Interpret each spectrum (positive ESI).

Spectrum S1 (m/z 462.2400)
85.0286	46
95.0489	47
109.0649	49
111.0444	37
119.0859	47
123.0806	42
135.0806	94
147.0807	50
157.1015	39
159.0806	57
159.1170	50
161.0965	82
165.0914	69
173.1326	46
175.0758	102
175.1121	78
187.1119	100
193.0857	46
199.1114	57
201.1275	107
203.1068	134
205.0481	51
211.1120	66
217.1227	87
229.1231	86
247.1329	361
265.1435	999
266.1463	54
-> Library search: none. Formula candidates: C27H32N3O4+ 0.09. Low-mass fragments fit 159.1170 C12H15+. Retention time: 1.5 min.

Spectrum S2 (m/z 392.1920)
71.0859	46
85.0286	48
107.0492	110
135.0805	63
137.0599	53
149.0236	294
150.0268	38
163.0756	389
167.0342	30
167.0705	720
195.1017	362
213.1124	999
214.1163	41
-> Fragments: 213.1124 C11H17O4+, 167.0705 C9H11O3+, 163.0756 C10H11O2+. Tentatively Dihydrosyringin, COc1cc(CCCO)cc(OC)c1OC1OC(CO)C(O)C(O)C1O or a related isomer (C17H26O9, [M+NH4]+). Class: Organooxygen compounds. (p = 0.62). Retention time: 1.7 min.
Candidates for C17H26O9 [M+NH4]+, with the chance of each: Dihydrosyringin, COc1cc(CCCO)cc(OC)c1OC1OC(CO)C(O)C(O)C1O 0.62; not listed 0.38

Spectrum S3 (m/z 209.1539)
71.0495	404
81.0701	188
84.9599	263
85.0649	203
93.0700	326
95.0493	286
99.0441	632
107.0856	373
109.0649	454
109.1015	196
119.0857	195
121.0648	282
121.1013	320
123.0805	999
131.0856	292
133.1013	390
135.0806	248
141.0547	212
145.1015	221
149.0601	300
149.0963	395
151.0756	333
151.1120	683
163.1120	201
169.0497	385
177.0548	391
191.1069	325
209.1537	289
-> Main product ions: 151.1120 C10H15O+, 149.0963 C10H13O+, 133.1013 C10H13+, 109.0649 C7H9O+, 99.0441 C5H7O2+, 71.0495 C4H7O+. Ion C13H21O2+, likely [M+H]+ of C13H20O2; structure open. (p = 0.85). Retention time: 1.6 min.

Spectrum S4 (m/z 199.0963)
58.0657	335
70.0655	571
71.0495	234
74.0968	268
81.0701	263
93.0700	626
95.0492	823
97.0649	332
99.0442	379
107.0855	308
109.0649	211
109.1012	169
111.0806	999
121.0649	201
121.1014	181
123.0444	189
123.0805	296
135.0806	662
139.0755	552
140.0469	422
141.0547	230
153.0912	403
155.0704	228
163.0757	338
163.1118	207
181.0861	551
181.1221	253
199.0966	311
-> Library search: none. Formula: undetermined. Mass differences fit H2O to 181.0861, 2 H2O to 163.0757, CH2O2 to 153.0912, C2H4O2 to 139.0755. Low-mass fragments fit 93.0700 C7H9+, 70.0655 C4H8N+, 58.0657 C3H8N+. Often a marker: 70.0655 (proline immonium); isomers are possible. Retention time: 1.7 min.

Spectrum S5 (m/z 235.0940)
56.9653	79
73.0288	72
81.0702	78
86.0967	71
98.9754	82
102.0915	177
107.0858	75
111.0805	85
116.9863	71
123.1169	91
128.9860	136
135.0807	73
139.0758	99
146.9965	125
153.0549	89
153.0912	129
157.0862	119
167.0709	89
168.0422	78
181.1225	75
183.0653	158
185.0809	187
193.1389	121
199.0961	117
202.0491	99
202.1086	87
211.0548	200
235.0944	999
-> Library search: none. Formula: undetermined. Low-mass fragments fit 157.0862 C8H13O3+, 153.0549 C8H9O3+, 123.1169 C9H15+. Retention time: 1.7 min.

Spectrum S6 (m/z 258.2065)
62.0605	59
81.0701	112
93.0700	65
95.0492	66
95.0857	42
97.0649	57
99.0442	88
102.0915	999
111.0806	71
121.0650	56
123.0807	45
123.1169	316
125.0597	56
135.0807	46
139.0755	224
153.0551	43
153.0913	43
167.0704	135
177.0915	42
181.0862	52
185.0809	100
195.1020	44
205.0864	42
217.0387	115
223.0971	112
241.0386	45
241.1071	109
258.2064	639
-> Best ion formula, uncertain: C14H28NO3+. (p = 0.76). Retention time: 1.7 min.

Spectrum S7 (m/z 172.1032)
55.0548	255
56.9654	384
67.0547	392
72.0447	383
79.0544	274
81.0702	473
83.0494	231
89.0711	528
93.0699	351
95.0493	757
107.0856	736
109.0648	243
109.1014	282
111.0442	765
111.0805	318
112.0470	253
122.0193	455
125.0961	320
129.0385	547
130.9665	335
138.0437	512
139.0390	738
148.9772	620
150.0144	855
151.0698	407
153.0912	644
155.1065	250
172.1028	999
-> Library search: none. Formula: undetermined. Low-mass fragments fit 109.1014 C8H13+. Retention time: 1.6 min.

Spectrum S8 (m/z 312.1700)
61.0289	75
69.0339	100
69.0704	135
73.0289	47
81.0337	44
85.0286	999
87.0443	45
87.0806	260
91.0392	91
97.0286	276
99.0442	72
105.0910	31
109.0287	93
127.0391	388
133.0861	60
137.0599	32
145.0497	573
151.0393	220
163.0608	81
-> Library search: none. Formula: undetermined. Low-mass fragments fit 97.0286 C5H5O2+, 87.0806 C5H11O+, 85.0286 C4H5O2+. Retention time: 1.5 min.

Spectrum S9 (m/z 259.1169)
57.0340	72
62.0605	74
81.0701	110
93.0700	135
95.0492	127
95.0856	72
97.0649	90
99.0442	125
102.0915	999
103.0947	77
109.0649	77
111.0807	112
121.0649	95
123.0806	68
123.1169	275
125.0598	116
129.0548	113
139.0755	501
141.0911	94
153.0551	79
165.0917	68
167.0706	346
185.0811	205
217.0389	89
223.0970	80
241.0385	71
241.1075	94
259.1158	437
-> Best ion formula, uncertain: C12H19O6+. (p = 0.80). Retention time: 1.7 min.
Candidates for C12H18O6 [M+H]+, with the chance of each: Trichocladinol H, COC(=O)C12C(C(C)=O)OC(CC(O)C1O)C2C 0.13; trimethyl hex-5-ene-1,3,5-tricarboxylate, C=C(CC(CCC(=O)OC)C(=O)OC)C(=O)OC 0.12; Citrantifidiene, CC(=O)OC(=CC=C(CCO)OC(C)=O)CCO 0.04; not listed 0.71

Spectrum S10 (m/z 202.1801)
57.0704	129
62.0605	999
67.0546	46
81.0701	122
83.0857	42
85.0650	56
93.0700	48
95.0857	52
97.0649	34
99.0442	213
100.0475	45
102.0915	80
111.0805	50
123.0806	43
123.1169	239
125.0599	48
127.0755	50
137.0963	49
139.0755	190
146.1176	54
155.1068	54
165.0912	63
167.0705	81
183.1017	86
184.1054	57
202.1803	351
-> Likely 4-Hydroxy-1-(2-hydroxyethyl)-2,2,6,6-tetramethylpiperidine, CC1(C)CC(O)CC(C)(C)N1CCO (C11H23NO2, [M+H]+). (p = 0.78). Retention time: 1.6 min.
Candidates for C11H23NO2 [M+H]+, with the chance of each: 4-Hydroxy-1-(2-hydroxyethyl)-2,2,6,6-tetramethylpiperidine, CC1(C)CC(O)CC(C)(C)N1CCO 0.78; not listed 0.22

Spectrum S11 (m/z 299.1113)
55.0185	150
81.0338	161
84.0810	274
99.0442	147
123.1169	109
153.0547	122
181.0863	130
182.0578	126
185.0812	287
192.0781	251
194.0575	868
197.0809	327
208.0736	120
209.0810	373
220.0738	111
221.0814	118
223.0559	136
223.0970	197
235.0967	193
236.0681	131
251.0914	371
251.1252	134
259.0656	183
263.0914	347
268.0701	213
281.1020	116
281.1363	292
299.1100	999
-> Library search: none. Formula: undetermined. Mass differences fit CH5N to 268.0701, 2 H2O to 263.0914, CH2O2 + H2O to 235.0967, C6H10O4 to 153.0547. Low-mass fragments fit 84.0810 C5H10N+, 81.0338 C5H5O+, 55.0185 C3H3O+. Often a marker: 84.0810 (lysine or pipecolate immonium); isomers are possible. Retention time: 1.7 min.

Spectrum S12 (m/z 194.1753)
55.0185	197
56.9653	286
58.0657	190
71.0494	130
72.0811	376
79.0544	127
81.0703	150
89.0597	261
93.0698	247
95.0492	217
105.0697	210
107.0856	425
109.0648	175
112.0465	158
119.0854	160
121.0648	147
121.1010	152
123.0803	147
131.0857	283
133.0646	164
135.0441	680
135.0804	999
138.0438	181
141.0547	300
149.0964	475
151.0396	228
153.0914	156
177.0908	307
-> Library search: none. Formula: undetermined. Retention time: 1.6 min.

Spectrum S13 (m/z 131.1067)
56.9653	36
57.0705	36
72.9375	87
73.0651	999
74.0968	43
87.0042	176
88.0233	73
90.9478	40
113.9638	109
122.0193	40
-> Ion C7H15O2+, likely [M+H]+ of C7H14O2; structure open. (p = 0.78). Retention time: 1.6 min.
Candidates for C7H14O2 [M+H]+, with the chance of each: 4-methoxy-4-methylpentan-2-one, COC(C)(C)CC(C)=O 0.27; and trans-2-Isopropyl-4-methyl-1,3-dioxolane, CC1COC(C(C)C)O1 0.03; not listed 0.70

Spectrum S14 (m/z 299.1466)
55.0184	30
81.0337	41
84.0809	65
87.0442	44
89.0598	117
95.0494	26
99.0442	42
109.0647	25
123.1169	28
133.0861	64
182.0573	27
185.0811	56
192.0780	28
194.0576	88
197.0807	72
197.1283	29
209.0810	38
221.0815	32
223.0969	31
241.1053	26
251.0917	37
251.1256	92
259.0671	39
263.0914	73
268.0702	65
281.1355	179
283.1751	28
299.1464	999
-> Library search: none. Formula: undetermined. Mass differences fit H2O to 281.1355. Low-mass fragments fit 89.0598 C4H9O2+, 87.0442 C4H7O2+, 84.0809 C5H10N+. Often a marker: 89.0598 (polyethylene glycol unit), 84.0809 (lysine or pipecolate immonium); isomers are possible. Retention time: 1.7 min.

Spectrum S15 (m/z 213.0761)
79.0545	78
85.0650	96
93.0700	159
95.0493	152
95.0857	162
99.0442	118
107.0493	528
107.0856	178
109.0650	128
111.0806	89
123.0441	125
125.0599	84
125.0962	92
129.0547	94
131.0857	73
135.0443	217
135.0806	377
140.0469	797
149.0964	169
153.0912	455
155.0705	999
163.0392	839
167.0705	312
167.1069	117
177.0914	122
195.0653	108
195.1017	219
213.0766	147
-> [M+H]+ of C10H12O5; best candidate, uncertain: Danielone, COc1cc(C(=O)CO)cc(OC)c1O. (p = 0.65). Retention time: 1.6 min.
Candidates for C10H12O5 [M+H]+, with the chance of each: Danielone, COc1cc(C(=O)CO)cc(OC)c1O 0.65; not listed 0.35

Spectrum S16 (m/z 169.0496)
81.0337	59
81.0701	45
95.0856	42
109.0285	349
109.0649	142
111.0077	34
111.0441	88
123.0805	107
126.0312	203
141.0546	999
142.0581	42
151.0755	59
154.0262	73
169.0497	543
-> Ion C8H9O4+, likely [M+H]+ of C8H8O4; structure open. (p = 0.82). Retention time: 1.6 min.
Candidates for C8H8O4 [M+H]+, with the chance of each: 2,6-Dimethoxyquinone, COC1=CC(=O)C=C(OC)C1=O 0.30; 2,5-Dimethoxy-1,4-benzoquinone, COC1=CC(=O)C(OC)=CC1=O 0.17; 4,5-dimethoxycyclohexa-3,5-diene-1,2-dione, COC1=CC(=O)C(=O)C=C1OC 0.09; 3,5-dimethoxycyclohexa-3,5-diene-1,2-dione, COC1=CC(=O)C(=O)C(OC)=C1 0.05; not listed 0.39

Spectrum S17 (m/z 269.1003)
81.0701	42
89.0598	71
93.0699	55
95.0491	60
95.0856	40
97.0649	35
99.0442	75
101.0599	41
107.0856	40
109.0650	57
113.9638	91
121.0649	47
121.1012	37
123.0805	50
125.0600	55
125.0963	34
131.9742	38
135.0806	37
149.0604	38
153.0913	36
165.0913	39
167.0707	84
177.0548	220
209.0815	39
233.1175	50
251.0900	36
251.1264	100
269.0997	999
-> Best ion formula, uncertain: C11H18NaO6+. This ion alone may not settle the call. (p = 0.89). Retention time: 1.6 min.

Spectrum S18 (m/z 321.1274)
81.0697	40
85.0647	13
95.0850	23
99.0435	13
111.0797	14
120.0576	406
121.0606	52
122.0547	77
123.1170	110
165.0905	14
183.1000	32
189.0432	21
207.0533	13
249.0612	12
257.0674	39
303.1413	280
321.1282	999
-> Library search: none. Formula: undetermined. Low-mass fragments fit 123.1170 C9H15+, 95.0850 C7H11+, 81.0697 C6H9+. Retention time: 1.6 min.

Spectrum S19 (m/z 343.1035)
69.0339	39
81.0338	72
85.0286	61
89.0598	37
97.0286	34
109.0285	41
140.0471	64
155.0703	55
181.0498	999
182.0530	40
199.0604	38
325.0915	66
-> Tentatively COc1cc(C(=O)OCC2OC(O)C(O)C(O)C2O)cc(OC)c1O or a related isomer (C15H20O10, [M+H-H2O]+). (p = 0.59). Retention time: 1.5 min.
Candidates for C15H20O10 [M+H-H2O]+, with the chance of each: COc1cc(C(=O)OCC2OC(O)C(O)C(O)C2O)cc(OC)c1O 0.59; Benzoic acid + 1O, 2MeO, O-Hex, COc1cc(C(=O)OC2OC(CO)C(O)C(O)C2O)cc(OC)c1O 0.05; not listed 0.36

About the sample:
Organism: Homo sapiens
Acquired on: Q Exactive
Preparation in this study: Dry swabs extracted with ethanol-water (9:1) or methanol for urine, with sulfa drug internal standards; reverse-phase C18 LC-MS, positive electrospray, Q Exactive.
Clinical group: healthy
Method: C18 positive ESI, Q Exactive
Material: arm skin
Extract: ethanol-water (9:1)
Data set: Amerindians UrbanizationGradient
